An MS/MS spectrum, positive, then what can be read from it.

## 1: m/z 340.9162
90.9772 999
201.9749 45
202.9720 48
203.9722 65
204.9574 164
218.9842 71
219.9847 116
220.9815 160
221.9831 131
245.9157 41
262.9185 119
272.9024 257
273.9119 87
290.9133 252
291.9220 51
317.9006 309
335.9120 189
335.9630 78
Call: Reads as inorganic or metal-containing ion. Eluted at 0.5 min.

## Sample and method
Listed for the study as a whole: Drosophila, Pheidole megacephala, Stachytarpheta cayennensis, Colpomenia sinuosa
MS platform: Q Exactive
Latitude and longitude as deposited: 21.64 N, 158.06 W
Extract: methanol-water (7:3)
Method: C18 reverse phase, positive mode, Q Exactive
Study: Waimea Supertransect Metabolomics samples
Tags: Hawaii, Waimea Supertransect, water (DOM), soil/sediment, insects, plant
